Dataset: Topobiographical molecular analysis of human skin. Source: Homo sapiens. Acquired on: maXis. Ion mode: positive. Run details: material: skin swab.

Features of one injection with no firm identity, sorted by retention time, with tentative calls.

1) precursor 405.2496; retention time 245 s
>50% at m/z 223.078 [C8H15O7+], 311.119.
15-50% at m/z 160.989, 178.998, 197.011, 217.140 [C11H21O4+], 227.122, 232.086, 245.138 [C12H21O5+], 369.225 [C20H33O6+ (loss of 2 H2O)], 387.237 [C20H35O7+ (loss of H2O)].
4-15% at m/z 214.075, 215.020, 218.142.
-> Best ion formula, uncertain: C20H37O8+.

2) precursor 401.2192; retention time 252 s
>50% at m/z 401.216 [C20H33O8+ (precursor)].
15-50% at m/z 201.111 [C10H17O4+].
4-15% at m/z 111.044 [C6H7O2+], 273.167 [C14H25O5+].
<4% at m/z 101.059 [C5H9O2+], 105.032 [C7H5O+], 129.053 [C6H9O3+], 183.101 [C10H15O3+], 202.116, 205.133, 255.159 [C14H23O4+], 274.176, 305.132, 365.186.
-> Best ion formula, uncertain: C20H33O8+. Likely class: Carboxylic acids and derivatives.

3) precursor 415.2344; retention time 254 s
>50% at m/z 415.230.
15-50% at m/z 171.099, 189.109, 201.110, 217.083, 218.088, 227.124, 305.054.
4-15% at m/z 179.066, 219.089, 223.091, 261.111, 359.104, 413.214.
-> Best ion formula, uncertain: C21H35O8+. This ion alone may not settle the call.

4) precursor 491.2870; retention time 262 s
>50% at m/z 201.111 [C10H17O4+], 329.159 [C16H25O7+], 401.215 [C20H33O8+ (loss of C4H10O2)].
15-50% at m/z 111.044 [C6H7O2+], 129.051, 147.064 [C6H11O4+], 202.113, 219.121 [C10H19O5+], 314.055, 402.219.
4-15% at m/z 183.099 [C10H15O3+], 291.177 [C14H27O6+], 311.147, 330.162.
-> [M+H]+ of C24H42O10, probably O=C(CCCCC(=O)OCCCCOC(=O)CCCCC(=O)OCCCCO)OCCCCO.
Chance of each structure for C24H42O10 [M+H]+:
- O=C(CCCCC(=O)OCCCCOC(=O)CCCCC(=O)OCCCCO)OCCCCO: 72%
- other: 28%

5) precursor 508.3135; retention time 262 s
>50% at m/z 201.110 [C10H17O4+], 329.156, 401.217.
15-50% at m/z 101.058 [C5H9O2+], 111.043 [C6H7O2+], 147.064 [C6H11O4+], 202.114, 227.128 [C12H19O4+], 330.156, 347.166 [C16H27O8+], 419.227 [C20H35O9+ (loss of C4H11NO)], 491.281 [C24H43O10+ (loss of NH3)], 505.332, 506.333.
-> Best ion formula, uncertain: C24H46NO10+. This ion alone may not settle the call.

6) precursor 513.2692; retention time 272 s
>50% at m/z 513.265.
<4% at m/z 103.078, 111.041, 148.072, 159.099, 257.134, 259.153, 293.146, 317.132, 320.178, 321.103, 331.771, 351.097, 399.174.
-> Best ion formula, uncertain: C24H42NaO10+. This ion alone may not settle the call.

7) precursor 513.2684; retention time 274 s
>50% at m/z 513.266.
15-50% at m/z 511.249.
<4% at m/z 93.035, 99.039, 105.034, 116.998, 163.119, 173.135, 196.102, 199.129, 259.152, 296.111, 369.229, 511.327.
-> Composition C24H42NaO10+; not identified further. This ion alone may not settle the call.

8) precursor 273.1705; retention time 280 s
>50% at m/z 273.168 [C14H25O5+ (precursor)].
15-50% at m/z 111.042 [C6H7O2+], 129.054 [C6H9O3+], 201.111 [C10H17O4+ (loss of C4H8O)].
4-15% at m/z 101.058 [C5H9O2+], 141.069 [C11H9+], 183.100 [C10H15O3+ (loss of C4H10O2)], 201.045, 229.047, 237.186.
<4% at m/z 121.065 [C8H9O+], 142.003, 152.030, 202.116.
-> Composition C14H25O5+; not identified further. This scan alone may not settle the call.
